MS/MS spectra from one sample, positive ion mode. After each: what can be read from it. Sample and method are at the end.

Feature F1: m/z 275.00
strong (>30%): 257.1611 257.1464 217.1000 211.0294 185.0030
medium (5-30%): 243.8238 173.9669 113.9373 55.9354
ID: Likely inorganic or metal-containing ion. A better scan would help confirm this. Elutes at 217 s.

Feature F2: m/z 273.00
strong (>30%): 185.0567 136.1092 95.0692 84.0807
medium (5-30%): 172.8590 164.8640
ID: Likely inorganic or metal-containing ion. A better scan would help confirm this. The spectrum may be mixed. Elutes at 218 s.

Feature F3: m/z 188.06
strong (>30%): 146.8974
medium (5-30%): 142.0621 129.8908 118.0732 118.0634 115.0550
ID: Likely inorganic or metal-containing ion. A better scan would help confirm this. Elutes at 218 s.

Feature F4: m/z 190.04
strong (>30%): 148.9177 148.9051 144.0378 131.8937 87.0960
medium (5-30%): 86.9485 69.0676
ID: Likely inorganic or metal-containing ion. A better scan would help confirm this. Elutes at 218 s.

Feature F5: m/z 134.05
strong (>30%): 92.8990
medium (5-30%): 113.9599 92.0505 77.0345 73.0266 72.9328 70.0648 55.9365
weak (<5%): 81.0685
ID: Likely inorganic or metal-containing ion. A better scan would help confirm this. Elutes at 218 s.

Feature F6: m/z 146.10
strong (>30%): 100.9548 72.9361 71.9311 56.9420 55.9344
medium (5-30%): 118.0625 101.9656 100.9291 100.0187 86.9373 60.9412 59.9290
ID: Likely inorganic or metal-containing ion. Elutes at 219 s.

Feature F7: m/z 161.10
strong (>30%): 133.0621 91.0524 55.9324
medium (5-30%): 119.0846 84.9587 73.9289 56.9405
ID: Likely inorganic or metal-containing ion. A better scan would help confirm this. Elutes at 219 s.

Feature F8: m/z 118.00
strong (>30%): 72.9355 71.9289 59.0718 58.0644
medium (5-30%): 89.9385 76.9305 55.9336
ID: Likely inorganic or metal-containing ion. Elutes at 219 s.

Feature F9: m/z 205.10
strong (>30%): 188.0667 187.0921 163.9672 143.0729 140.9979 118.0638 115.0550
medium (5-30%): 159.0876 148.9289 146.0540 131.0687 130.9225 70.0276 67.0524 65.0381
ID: Low-mass fragments fit 65.0381 C5H5+. Formula: undetermined. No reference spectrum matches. Elutes at 219 s.

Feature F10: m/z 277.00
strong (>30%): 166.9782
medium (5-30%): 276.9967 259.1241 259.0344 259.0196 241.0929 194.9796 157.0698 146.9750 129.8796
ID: Likely inorganic or metal-containing ion. A better scan would help confirm this. Elutes at 219 s.

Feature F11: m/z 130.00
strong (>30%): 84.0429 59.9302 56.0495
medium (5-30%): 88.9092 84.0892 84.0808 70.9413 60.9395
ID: Likely inorganic or metal-containing ion. A better scan would help confirm this. Elutes at 219 s.

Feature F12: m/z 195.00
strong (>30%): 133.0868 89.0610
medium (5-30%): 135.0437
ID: Likely inorganic or metal-containing ion. A better scan would help confirm this. Elutes at 220 s.

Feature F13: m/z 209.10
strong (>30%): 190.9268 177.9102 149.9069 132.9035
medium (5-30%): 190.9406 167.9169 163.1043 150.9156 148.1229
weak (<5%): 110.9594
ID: Likely inorganic or metal-containing ion. The spectrum may be mixed. Elutes at 220 s.

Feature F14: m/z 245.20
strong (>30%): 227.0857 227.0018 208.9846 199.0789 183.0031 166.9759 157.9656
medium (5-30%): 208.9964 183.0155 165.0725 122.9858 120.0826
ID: Likely inorganic or metal-containing ion. A better scan would help confirm this. Elutes at 220 s.

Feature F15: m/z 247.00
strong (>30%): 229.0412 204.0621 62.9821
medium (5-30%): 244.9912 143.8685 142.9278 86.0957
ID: Likely inorganic or metal-containing ion. A better scan would help confirm this. Elutes at 220 s.

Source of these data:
Source: Mus musculus
Instrument: ABI Sciex 5600 TripleTOF
Treatment: none (chow diet)
Material: serum
Genotype: wild type
Dataset: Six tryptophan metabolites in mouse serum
